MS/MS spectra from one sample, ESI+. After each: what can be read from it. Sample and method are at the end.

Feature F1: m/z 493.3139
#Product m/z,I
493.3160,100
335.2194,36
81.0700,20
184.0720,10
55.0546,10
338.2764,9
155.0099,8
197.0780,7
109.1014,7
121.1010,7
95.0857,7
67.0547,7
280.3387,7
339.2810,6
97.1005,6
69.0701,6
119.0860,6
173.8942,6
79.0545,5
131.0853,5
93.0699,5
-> By mass alone: 131.0853 C10H11+, 121.1010 C9H13+, 119.0860 C9H11+, 109.1014 C8H13+, 95.0857 C7H11+, 93.0699 C7H9+, 81.0700 C6H9+, 79.0545 C6H7+, 69.0701 C5H9+, 67.0547 C5H7+, 55.0546 C4H7+. Eluted at 375 s.

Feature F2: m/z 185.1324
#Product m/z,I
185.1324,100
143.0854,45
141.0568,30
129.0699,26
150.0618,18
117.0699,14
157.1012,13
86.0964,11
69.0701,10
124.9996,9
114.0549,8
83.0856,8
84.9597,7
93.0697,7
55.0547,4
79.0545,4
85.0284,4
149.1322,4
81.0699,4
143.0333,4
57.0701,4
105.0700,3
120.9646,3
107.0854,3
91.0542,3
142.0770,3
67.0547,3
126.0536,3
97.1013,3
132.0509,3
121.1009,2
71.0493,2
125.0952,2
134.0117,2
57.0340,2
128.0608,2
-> Losses from the precursor: C2H4 to 157.1012, C3H6 to 143.0854, C4H8 to 129.0699, C5H8 to 117.0699. By mass alone: 157.1012 C12H13+, 143.0854 C11H11+, 129.0699 C10H9+, 117.0699 C9H9+, 107.0854 C8H11+, 105.0700 C8H9+, 93.0697 C7H9+, 91.0542 C7H7+, 81.0699 C6H9+, 79.0545 C6H7+, 67.0547 C5H7+, 55.0547 C4H7+. Eluted at 396 s.

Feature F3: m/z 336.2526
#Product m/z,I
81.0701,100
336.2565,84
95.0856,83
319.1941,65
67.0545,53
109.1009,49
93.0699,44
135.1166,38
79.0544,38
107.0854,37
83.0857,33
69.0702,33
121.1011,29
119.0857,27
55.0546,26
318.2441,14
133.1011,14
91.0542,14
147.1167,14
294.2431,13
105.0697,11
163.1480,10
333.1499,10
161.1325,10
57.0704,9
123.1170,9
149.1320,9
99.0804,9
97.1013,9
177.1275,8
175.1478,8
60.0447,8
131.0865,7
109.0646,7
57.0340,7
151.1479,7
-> Likely formula C20H33NO3 ([M+H]+, ion C20H34NO3+). Eluted at 391 s.
Peak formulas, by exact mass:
- 55.0546 C4H7+
- 57.0340 C3H5O+
- 57.0704 C4H9+
- 60.0447 C2H6NO+
- 67.0545 C5H7+
- 69.0702 C5H9+
- 79.0544 C6H7+
- 81.0701 C6H9+
- 83.0857 C6H11+
- 91.0542 C7H7+
- 93.0699 C7H9+
- 95.0856 C7H11+
- 97.1013 C7H13+
- 99.0804 C6H11O+
- 105.0697 C8H9+
- 107.0854 C8H11+
- 109.0646 C7H9O+
- 109.1009 C8H13+
- 119.0857 C9H11+
- 121.1011 C9H13+
- 123.1170 C9H15+
- 131.0865 C10H11+
- 133.1011 C10H13+
- 135.1166 C10H15+
- 147.1167 C11H15+
- 149.1320 C11H17+
- 151.1479 C11H19+
- 161.1325 C12H17+
- 163.1480 C12H19+
- 175.1478 C13H19+
- 177.1275 C12H17O+
- 294.2431 C18H32NO2+ loss of C2H2O
- 336.2565 C20H34NO3+ precursor

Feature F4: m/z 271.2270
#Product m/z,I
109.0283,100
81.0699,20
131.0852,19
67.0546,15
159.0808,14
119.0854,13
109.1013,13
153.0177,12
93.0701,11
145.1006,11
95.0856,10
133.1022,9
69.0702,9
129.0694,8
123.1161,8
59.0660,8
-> Tentative composition C16H31O3+. This scan alone may not settle the call. Eluted at 384 s.

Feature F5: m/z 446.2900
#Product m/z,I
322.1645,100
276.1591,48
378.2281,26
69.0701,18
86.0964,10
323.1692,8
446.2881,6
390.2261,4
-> Losses from the precursor: C5H8 to 378.2281. Candidate ion formulas, none certain: C26H40NO5+ 0.86. If C26H40NO5+: fragments: 390.2261 C22H32NO5+, 378.2281 C21H32NO5+, 322.1645 C17H24NO5+, 276.1591 C16H22NO3+, 86.0964 C5H12N+, 69.0701 C5H9+. Eluted at 398 s.

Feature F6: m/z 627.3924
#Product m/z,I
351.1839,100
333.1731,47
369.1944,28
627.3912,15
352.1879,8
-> Candidate ion formulas, none certain: C34H59O8S+ 0.62. If right, neutral C34H58O8S, [M+H]+. If C34H59O8S+: fragment formulas: 369.1944 C16H33O7S+, 351.1839 C16H31O6S+, 333.1731 C16H29O5S+. Eluted at 395 s.

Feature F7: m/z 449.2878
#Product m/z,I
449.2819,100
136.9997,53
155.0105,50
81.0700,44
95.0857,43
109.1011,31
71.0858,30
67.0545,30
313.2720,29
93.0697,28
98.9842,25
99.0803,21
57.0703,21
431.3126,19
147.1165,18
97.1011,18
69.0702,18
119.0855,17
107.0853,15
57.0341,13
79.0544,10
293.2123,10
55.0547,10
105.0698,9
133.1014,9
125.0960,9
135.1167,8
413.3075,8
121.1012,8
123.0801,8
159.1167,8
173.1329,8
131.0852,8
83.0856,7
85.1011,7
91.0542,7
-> By mass alone: 173.1329 C13H17+, 159.1167 C12H15+, 147.1165 C11H15+, 135.1167 C10H15+, 133.1014 C10H13+, 131.0852 C10H11+, 125.0960 C8H13O+, 123.0801 C8H11O+, 121.1012 C9H13+, 119.0855 C9H11+, 109.1011 C8H13+, 107.0853 C8H11+, 105.0698 C8H9+, 99.0803 C6H11O+, 97.1011 C7H13+, 95.0857 C7H11+, 93.0697 C7H9+, 91.0542 C7H7+, 85.1011 C6H13+, 83.0856 C6H11+, 81.0700 C6H9+, 79.0544 C6H7+, 71.0858 C5H11+, 69.0702 C5H9+, 67.0545 C5H7+, 57.0703 C4H9+, 55.0547 C4H7+. Eluted at 398 s.

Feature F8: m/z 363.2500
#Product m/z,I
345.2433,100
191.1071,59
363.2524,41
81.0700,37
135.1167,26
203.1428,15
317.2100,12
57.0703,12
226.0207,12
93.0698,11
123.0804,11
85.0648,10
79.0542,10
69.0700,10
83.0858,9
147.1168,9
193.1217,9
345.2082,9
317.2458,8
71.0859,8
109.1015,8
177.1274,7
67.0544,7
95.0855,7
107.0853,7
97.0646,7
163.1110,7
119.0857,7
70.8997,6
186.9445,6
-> Tentative composition C20H36NaO4+. Another ion of the same compound would help confirm this. Eluted at 376 s.
Peak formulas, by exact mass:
- 57.0703 C4H9+
- 67.0544 C5H7+
- 69.0700 C5H9+
- 71.0859 C5H11+
- 79.0542 C6H7+
- 81.0700 C6H9+
- 83.0858 C6H11+
- 85.0648 C5H9O+
- 93.0698 C7H9+
- 95.0855 C7H11+
- 97.0646 C6H9O+
- 107.0853 C8H11+
- 109.1015 C8H13+
- 119.0857 C9H11+
- 123.0804 C8H11O+
- 135.1167 C10H15+
- 147.1168 C11H15+
- 163.1110 C11H15O+
- 177.1274 C12H17O+
- 191.1071 C12H15O2+
- 193.1217 C12H17O2+
- 317.2458 C19H34NaO2+ loss of CH2O2
- 363.2524 C20H36NaO4+ precursor

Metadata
Source given for the study: C57BL/6N
Mass spectrometer: Q Exactive
Time: surgery
Material: control food
Extract: methanol-water (1:1)
Latitude and longitude as deposited: 42.06 N, 87.67 W
Method: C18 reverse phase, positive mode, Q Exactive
Data set: ONR Primary - Stool
Keywords: sleep, GNPS, ONR, Stool, Metabolomics
